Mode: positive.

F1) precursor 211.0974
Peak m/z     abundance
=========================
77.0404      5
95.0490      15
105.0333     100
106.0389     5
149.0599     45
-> Likely 2-(2-Hydroxyethoxy)ethyl benzoate, O=C(OCCOCCO)c1ccccc1 (C11H14O4, [M+H]+). Likely class: Benzene and substituted derivatives. It comes off at 5.6 min.
Candidates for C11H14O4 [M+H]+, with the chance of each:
2-(2-Hydroxyethoxy)ethyl benzoate, O=C(OCCOCCO)c1ccccc1 0.75
something else 0.25
Fragment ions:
149.0599 = C9H9O2+ (piece *CCOC(=O)c1ccccc1)
105.0333 = C7H5O+ benzoyl
95.0490 = C6H7O+
77.0404 = C6H5+ phenyl

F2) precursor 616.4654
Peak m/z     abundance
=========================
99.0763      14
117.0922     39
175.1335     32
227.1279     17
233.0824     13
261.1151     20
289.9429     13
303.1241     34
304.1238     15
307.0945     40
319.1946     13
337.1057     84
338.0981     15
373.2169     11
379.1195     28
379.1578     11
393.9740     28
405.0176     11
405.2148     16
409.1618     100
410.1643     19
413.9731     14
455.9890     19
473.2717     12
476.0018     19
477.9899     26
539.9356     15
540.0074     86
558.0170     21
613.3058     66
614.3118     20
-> Ion formula probably C30H66NO11+. Another ion of the same compound would help confirm this. Much of the strong signal is not assigned to this ion. It comes off at 5.6 min.

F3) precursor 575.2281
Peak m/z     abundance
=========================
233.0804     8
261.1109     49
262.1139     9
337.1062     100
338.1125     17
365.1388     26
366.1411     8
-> Ion formula probably C31H36NaO9+. It comes off at 5.6 min.

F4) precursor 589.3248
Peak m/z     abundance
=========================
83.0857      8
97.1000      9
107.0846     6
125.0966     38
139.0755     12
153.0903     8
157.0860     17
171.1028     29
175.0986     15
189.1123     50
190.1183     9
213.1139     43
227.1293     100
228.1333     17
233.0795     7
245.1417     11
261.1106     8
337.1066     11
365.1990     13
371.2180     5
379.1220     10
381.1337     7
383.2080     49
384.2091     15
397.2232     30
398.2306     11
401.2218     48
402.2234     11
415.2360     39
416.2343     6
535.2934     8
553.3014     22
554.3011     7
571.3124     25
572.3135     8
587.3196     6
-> Ion formula probably C29H49O12+. It comes off at 5.6 min.
Fragment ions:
571.3124 = C29H47O11+
553.3014 = C29H45O10+
535.2934 = C29H43O9+
415.2360 = C21H35O8+
401.2218 = C20H33O8+
397.2232 = C21H33O7+
383.2080 = C20H31O7+
379.1220 = C15H23O11+
365.1990 = C20H29O6+
261.1106 = C15H17O4+
245.1417 = C12H21O5+
233.0795 = C13H13O4+
227.1293 = C12H19O4+
213.1139 = C11H17O4+
189.1123 = C9H17O4+
175.0986 = C8H15O4+
171.1028 = C9H15O3+
157.0860 = C8H13O3+
153.0903 = C9H13O2+
139.0755 = C8H11O2+
125.0966 = C8H13O+
107.0846 = C8H11+
97.1000 = C7H13+
83.0857 = C6H11+

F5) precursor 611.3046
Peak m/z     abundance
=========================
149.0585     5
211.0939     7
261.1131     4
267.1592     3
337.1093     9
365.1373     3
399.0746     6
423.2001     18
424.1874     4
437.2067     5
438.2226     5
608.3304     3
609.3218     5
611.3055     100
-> Ion formula probably C29H48NaO12+. It comes off at 5.6 min.
Fragment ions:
611.3055 = C29H48NaO12+ (precursor)
437.2067 = C19H33O11+
337.1093 = C11H22NaO10+
211.0939 = C9H16NaO4+

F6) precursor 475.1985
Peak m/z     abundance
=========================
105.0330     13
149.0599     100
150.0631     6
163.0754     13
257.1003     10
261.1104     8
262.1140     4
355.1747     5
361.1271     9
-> C25H31O9+; most likely C25H30O9 as [M+H]+. No structure assigned. Likely class: Benzene and substituted derivatives. Another ion of the same compound would help confirm this. It comes off at 5.7 min.
Fragment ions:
361.1271 = C19H21O7+
355.1747 = C18H27O7+
261.1104 = C15H17O4+
257.1003 = C12H17O6+
163.0754 = C10H11O2+
149.0599 = C9H9O2+
105.0330 = C7H5O+

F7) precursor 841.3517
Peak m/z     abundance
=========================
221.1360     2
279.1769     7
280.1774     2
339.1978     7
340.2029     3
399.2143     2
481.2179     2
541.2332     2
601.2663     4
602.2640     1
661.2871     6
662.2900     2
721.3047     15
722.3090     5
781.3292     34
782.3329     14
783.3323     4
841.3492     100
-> Neutral losses: C2H4O2 to 781.3292, C6H12O6 to 661.2871. It comes off at 5.7 min.

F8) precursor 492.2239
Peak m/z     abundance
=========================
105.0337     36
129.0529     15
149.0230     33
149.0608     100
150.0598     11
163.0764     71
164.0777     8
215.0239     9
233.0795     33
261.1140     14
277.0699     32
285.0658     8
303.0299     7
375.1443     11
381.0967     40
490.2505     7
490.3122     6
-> C25H34NO9+; most likely C25H30O9 as [M+NH4]+. No structure assigned. Another ion of the same compound would help confirm this. It comes off at 5.7 min.
Fragment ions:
375.1443 = C20H23O7+
277.0699 = C14H13O6+
261.1140 = C15H17O4+
233.0795 = C13H13O4+
163.0764 = C10H11O2+
149.0608 = C9H9O2+
149.0230 = C8H5O3+
105.0337 = C7H5O+

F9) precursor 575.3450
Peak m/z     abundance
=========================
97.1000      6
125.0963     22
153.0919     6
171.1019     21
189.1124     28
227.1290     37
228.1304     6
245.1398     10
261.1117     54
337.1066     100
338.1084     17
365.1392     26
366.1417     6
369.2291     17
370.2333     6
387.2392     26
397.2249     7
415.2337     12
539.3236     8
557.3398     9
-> Ion formula probably C29H51O11+. It comes off at 5.7 min.
Fragment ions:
539.3236 = C29H47O9+
415.2337 = C21H35O8+
397.2249 = C21H33O7+
387.2392 = C20H35O7+
369.2291 = C20H33O6+
261.1117 = C15H17O4+
245.1398 = C12H21O5+
227.1290 = C12H19O4+
189.1124 = C9H17O4+
171.1019 = C9H15O3+
153.0919 = C9H13O2+
125.0963 = C8H13O+
97.1000 = C7H13+

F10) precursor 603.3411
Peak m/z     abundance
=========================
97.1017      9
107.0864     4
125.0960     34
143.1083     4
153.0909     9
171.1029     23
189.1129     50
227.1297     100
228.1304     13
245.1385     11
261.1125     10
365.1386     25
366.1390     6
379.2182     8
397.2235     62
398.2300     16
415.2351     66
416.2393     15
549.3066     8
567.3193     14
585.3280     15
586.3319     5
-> Ion formula probably C30H51O12+. It comes off at 5.8 min.
Fragment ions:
585.3280 = C30H49O11+
567.3193 = C30H47O10+
549.3066 = C30H45O9+
415.2351 = C21H35O8+
397.2235 = C21H33O7+
261.1125 = C15H17O4+
245.1385 = C12H21O5+
227.1297 = C12H19O4+
189.1129 = C9H17O4+
171.1029 = C9H15O3+
153.0909 = C9H13O2+
143.1083 = C8H15O2+
125.0960 = C8H13O+
107.0864 = C8H11+
97.1017 = C7H13+

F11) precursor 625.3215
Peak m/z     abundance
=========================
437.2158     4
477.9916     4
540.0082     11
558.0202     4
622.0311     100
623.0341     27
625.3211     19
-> Ion formula probably C30H50NaO12+. This scan alone may not settle the call. Much of the strong signal is not assigned to this ion. It comes off at 5.8 min.

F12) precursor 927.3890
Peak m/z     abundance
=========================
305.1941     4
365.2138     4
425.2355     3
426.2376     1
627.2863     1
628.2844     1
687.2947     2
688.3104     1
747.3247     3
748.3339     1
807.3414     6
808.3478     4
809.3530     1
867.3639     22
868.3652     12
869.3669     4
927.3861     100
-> Neutral losses: C2H4O2 to 867.3639, C6H12O6 to 747.3247. It comes off at 5.8 min.

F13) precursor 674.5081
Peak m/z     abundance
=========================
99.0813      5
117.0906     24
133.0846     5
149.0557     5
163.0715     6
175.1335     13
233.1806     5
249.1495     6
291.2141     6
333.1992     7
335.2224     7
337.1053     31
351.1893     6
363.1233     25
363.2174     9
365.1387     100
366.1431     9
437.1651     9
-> Ion formula probably C33H72NO12+. It comes off at 5.9 min.

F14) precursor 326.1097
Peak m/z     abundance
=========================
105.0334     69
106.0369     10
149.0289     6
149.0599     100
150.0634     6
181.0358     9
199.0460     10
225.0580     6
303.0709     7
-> Not annotated. It comes off at 6.1 min.

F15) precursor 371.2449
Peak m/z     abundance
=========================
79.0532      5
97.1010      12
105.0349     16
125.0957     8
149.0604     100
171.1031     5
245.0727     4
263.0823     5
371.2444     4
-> Candidate ion formulas, none certain: C20H35O6+ (score 0.58, explains 70%); C21H31N4O2+ (score 0.14, explains 75%). If right, neutral C20H34O6, [M+H]+. Under C20H35O6+: main product ions: 171.1031 C9H15O3+, 149.0604 C9H9O2+, 125.0957 C8H13O+, 105.0349 C7H5O+, 97.1010 C7H13+, 79.0532 C6H7+. It comes off at 6.1 min.

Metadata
Species: Homo sapiens
Instrument: maXis
Preparation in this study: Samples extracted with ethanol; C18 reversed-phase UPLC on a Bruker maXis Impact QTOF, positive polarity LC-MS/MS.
Clinical group: healthy late preterm infant
Material: skin swab
Method: C18 RP-UPLC maXis Impact positive mode
